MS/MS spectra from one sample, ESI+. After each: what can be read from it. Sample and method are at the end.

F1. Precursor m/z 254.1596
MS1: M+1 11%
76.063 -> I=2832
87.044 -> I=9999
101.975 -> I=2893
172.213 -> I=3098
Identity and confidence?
Ion formula probably C10H24NO6+. This scan alone may not settle the call. Retention 3.3 min. CE 35.
Peak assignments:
87.044 C4H7O2+ loss of C6H17NO4

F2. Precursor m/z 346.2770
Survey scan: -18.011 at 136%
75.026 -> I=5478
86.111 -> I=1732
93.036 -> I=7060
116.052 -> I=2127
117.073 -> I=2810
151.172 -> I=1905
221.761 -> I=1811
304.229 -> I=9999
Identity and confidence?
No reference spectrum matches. Candidate ion formulas, none certain: C19H40NO2S+ 0.09. Precursor loses C3H6 to 304.229. Retention 3.4 min. CE 35.

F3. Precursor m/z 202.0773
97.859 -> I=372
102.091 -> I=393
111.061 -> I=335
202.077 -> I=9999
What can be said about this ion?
Reads as inorganic or metal-containing ion. This scan alone may not settle the call. Retention 3.4 min. CE 35.

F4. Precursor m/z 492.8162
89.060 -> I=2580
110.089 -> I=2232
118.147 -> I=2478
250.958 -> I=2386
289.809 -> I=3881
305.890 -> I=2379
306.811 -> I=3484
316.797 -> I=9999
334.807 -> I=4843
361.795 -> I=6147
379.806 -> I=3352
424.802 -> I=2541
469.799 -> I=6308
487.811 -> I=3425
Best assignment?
Reads as inorganic or metal-containing ion. Retention 3.4 min. CE 35.

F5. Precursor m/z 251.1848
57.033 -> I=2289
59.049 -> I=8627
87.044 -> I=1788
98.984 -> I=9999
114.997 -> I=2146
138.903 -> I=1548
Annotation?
C12H27O5+; most likely C12H26O5 as [M+H]+. No structure assigned. Much of the strong signal is not assigned to this ion. Retention 3.4 min. CE 35.

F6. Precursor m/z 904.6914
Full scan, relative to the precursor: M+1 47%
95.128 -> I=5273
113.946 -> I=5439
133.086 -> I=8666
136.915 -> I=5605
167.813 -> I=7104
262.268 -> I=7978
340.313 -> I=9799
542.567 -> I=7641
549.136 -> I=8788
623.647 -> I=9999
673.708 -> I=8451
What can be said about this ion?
Ion formula probably C46H98NO15+. This scan alone may not settle the call. Retention 3.4 min. CE 35.

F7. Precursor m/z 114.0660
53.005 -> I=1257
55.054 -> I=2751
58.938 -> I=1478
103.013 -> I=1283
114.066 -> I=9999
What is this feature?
Ion formula probably C4H8N3O+. Retention 3.4 min. CE 35.

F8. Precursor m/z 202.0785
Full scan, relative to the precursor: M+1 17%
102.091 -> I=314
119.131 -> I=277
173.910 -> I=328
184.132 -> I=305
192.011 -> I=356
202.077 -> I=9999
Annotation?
Reads as inorganic or metal-containing ion. This scan alone may not settle the call. Retention 3.4 min. CE 35.

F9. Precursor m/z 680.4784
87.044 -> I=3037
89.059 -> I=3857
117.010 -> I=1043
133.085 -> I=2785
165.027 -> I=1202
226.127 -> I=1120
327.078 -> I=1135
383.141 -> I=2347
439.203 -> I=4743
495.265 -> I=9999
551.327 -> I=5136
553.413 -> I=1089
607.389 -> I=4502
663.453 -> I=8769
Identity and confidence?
C42H67NO4P+; most likely C42H63O4P as [M+NH4]+. No structure assigned. The spectrum may be mixed. Retention 3.4 min. CE 35.
Peak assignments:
663.453 C42H64O4P+ loss of NH3
607.389 C38H56O4P+ loss of C4H11N
551.327 C34H48O4P+ loss of C8H19N
495.265 C30H40O4P+ loss of C12H27N
439.203 C26H32O4P+
383.141 C22H24O4P+
Structure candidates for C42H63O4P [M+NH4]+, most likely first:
Tris(2,4-di-tert-butylphenyl)phosphate, CC(C)(C)c1ccc(OP(=O)(Oc2ccc(C(C)(C)C)cc2C(C)(C)C)Oc2ccc(C(C)(C)C)cc2C(C)(C)C)c(C(C)(C)C)c1: 0.30
not listed: 0.70

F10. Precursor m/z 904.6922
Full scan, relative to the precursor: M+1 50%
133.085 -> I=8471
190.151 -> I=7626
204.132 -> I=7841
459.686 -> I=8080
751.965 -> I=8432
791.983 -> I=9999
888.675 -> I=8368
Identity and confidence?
Ion formula probably C46H98NO15+. This scan alone may not settle the call. Much of the strong signal is not assigned to this ion. Retention 3.5 min. CE 35.

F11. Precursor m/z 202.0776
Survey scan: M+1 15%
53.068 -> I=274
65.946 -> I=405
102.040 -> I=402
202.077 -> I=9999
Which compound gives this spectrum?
Reads as inorganic or metal-containing ion. This scan alone may not settle the call. Retention 3.3 min. CE 35.

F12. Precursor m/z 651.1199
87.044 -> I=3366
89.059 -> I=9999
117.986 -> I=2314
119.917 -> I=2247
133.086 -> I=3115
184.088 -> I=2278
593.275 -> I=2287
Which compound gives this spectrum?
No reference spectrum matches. Candidate ion formulas, none certain: C26H28NaO18+ 0.13. The spectrum may be mixed. Retention 3.5 min. CE 35.

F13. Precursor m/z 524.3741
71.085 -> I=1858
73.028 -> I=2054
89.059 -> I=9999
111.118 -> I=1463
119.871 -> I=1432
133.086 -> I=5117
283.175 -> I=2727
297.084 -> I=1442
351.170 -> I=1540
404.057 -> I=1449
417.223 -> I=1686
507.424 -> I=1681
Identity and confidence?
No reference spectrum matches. Formula: undetermined. The spectrum may be mixed. Retention 3.3 min. CE 35.

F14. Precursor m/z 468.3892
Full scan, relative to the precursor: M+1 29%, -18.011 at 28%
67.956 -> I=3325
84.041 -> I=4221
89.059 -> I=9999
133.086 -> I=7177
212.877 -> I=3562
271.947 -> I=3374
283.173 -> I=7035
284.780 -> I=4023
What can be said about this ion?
Ion formula probably C24H54NO7+. Retention 3.3 min. CE 35.
Peak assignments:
283.173 C12H27O7+ loss of C12H27N
Structure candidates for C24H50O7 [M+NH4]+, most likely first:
Hexaethylene glycol monododecyl ether, CCCCCCCCCCCCOCCOCCOCCOCCOCCOCCO: 0.36
not listed: 0.64

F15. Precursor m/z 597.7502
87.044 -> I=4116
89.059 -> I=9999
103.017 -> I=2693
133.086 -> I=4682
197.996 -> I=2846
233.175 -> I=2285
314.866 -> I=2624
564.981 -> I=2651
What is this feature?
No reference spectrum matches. Formula: undetermined. The spectrum may be mixed. Retention 3.4 min. CE 35.

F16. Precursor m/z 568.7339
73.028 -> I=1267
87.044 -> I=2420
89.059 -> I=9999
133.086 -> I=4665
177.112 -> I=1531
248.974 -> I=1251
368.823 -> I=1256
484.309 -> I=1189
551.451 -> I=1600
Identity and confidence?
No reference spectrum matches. Formula: undetermined. The spectrum may be mixed. Retention 3.4 min. CE 35.

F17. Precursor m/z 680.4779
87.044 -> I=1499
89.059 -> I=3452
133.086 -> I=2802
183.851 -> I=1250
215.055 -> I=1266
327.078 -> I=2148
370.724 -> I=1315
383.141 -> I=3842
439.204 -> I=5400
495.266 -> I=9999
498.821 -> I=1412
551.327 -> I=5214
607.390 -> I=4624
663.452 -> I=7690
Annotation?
[M+NH4]+ of C42H63O4P; probably Tris(2,4-di-tert-butylphenyl)phosphate, CC(C)(C)c1ccc(OP(=O)(Oc2ccc(C(C)(C)C)cc2C(C)(C)C)Oc2ccc(C(C)(C)C)cc2C(C)(C)C)c(C(C)(C)C)c1 or a near isomer. The spectrum may be mixed. Retention 3.4 min. CE 35.
Peak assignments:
663.452 C42H64O4P+ loss of NH3
607.390 C38H56O4P+ loss of C4H11N
551.327 C34H48O4P+ loss of C8H19N
495.266 C30H40O4P+ loss of C12H27N
439.204 C26H32O4P+
383.141 C22H24O4P+
Structure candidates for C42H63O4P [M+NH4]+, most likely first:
Tris(2,4-di-tert-butylphenyl)phosphate, CC(C)(C)c1ccc(OP(=O)(Oc2ccc(C(C)(C)C)cc2C(C)(C)C)Oc2ccc(C(C)(C)C)cc2C(C)(C)C)c(C(C)(C)C)c1: 0.40
not listed: 0.60

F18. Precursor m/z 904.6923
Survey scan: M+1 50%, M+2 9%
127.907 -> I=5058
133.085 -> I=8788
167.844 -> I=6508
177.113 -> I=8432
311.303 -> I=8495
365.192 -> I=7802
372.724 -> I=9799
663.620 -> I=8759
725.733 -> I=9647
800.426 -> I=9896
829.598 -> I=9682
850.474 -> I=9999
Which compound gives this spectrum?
Ion formula probably C46H98NO15+. This scan alone may not settle the call. Much of the strong signal is not assigned to this ion. Retention 3.4 min. CE 35.

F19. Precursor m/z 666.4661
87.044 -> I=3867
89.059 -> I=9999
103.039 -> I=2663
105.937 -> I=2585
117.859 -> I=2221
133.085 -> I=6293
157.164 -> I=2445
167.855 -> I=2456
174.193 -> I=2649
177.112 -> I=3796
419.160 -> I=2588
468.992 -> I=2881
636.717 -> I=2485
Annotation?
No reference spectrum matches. Formula: undetermined. The spectrum may be mixed. Retention 3.5 min. CE 35.

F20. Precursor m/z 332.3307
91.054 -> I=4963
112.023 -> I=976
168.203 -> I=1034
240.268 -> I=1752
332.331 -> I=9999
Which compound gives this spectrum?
[M]+ of C23H42N; a weak lead is Benzyl-dimethyl-tetradecylammonium, CCCCCCCCCCCCCC[N+](C)(C)Cc1ccccc1 or something close to it. Class: Benzene and substituted derivatives. Retention 3.4 min. CE 35.
Peak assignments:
332.331 C23H42N+ precursor
240.268 C16H34N+ loss of C7H8
91.054 C7H7+
Structure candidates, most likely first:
Benzyl-dimethyl-tetradecylammonium, CCCCCCCCCCCCCC[N+](C)(C)Cc1ccccc1 as [M]+: 0.32
Piptamine(antibiotic), CCCCCCCCCCCCCCCN(C)Cc1ccccc1 as [M+H]+: 0.04
not listed: 0.64

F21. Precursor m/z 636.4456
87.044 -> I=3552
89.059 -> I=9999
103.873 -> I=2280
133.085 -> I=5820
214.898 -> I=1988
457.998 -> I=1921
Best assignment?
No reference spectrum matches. Candidate ion formulas, none certain: C36H62NO8+ 0.11. The spectrum may be mixed. Retention 3.5 min. CE 35.

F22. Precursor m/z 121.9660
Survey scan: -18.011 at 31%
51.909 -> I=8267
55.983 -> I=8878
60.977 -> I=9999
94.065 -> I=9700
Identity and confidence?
Reads as inorganic or metal-containing ion. Retention 3.5 min. CE 35.

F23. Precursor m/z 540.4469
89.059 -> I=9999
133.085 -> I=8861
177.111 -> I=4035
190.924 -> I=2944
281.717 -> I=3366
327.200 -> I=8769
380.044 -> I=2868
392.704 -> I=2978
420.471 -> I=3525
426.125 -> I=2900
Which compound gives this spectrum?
[M+NH4]+ of C28H58O8; a weak lead is CCCCCCCCCCCCCCOCCOCCOCCOCCOCCOCCOCCO or something close to it. Class: Organooxygen compounds. The spectrum may be mixed. Retention 3.4 min. CE 35.
Peak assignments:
327.200 C14H31O8+
Structure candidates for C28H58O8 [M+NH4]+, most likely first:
CCCCCCCCCCCCCCOCCOCCOCCOCCOCCOCCOCCO: 0.34
not listed: 0.66

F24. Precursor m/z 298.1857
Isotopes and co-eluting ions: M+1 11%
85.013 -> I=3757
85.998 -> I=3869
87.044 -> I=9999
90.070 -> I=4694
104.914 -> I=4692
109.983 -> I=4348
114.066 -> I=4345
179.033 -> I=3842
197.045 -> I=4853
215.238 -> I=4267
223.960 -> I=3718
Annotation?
Composition C12H28NO7+; not identified further. This scan alone may not settle the call. Retention 3.4 min. CE 35.

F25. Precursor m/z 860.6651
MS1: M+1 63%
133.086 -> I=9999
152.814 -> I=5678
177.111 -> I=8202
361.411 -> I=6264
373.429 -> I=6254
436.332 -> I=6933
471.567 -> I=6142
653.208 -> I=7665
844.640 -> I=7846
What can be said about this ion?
Ion formula probably C44H94NO14+. This scan alone may not settle the call. Retention 3.5 min. CE 35.
Peak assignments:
844.640 C43H90NO14+ loss of CH4
177.111 C8H17O4+
133.086 C6H13O3+

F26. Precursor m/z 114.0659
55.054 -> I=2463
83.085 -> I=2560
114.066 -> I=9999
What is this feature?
Ion formula probably C4H8N3O+. This scan alone may not settle the call. Retention 3.4 min. CE 35.

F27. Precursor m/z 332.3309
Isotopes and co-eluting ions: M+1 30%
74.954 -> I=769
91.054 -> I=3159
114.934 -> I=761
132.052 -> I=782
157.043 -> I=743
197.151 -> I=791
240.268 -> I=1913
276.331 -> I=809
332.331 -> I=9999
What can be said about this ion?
[M]+ of C23H42N; a weak lead is Benzyl-dimethyl-tetradecylammonium, CCCCCCCCCCCCCC[N+](C)(C)Cc1ccccc1 or something close to it. Class: Benzene and substituted derivatives. Retention 3.5 min. CE 35.
Peak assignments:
332.331 C23H42N+ precursor
240.268 C16H34N+ loss of C7H8
91.054 C7H7+
Structure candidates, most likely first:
Benzyl-dimethyl-tetradecylammonium, CCCCCCCCCCCCCC[N+](C)(C)Cc1ccccc1 as [M]+: 0.56
N-benzylhexadecan-1-amine, CCCCCCCCCCCCCCCCNCc1ccccc1 as [M+H]+: 0.10
Piptamine(antibiotic), CCCCCCCCCCCCCCCN(C)Cc1ccccc1 as [M+H]+: 0.08
not listed: 0.26

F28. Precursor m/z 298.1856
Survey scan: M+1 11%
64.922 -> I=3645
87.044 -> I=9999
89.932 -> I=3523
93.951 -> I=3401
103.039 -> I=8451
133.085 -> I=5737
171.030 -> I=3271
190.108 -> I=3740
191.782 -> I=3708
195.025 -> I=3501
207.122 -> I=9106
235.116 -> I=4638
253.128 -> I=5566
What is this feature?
C12H28NO7+; most likely C12H24O7 as [M+NH4]+. No structure assigned. This scan alone may not settle the call. Retention 3.3 min. CE 35.
Peak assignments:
253.128 C10H21O7+ loss of C2H7N
235.116 C10H19O6+ loss of C2H9NO
207.122 C9H19O5+ loss of C3H9NO2
133.085 C6H13O3+ loss of C6H15NO4
103.039 C4H7O3+ loss of C8H21NO4
87.044 C4H7O2+
Structure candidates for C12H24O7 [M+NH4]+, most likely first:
CCOC(=O)COCCOCCOCCOCCO: 0.43
not listed: 0.57

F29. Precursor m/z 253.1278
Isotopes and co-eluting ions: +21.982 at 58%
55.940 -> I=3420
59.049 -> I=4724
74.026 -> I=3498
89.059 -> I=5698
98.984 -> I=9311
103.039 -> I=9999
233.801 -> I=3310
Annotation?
C10H21O7+; most likely C10H20O7 as [M+H]+. No structure assigned. This scan alone may not settle the call. Retention 3.4 min. CE 35.
Peak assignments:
103.039 C4H7O3+ loss of C6H14O4
89.059 C4H9O2+ loss of C6H12O5
59.049 C3H7O+ loss of C7H14O6
Structure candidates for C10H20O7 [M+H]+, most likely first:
O=C(CO)OCCOCCOCCOCCO: 0.14
not listed: 0.86

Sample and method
MS platform: Obitrap ID-X Tribrid
Run type: blank
Method: HILIC, positive ESI, metabolomics
Data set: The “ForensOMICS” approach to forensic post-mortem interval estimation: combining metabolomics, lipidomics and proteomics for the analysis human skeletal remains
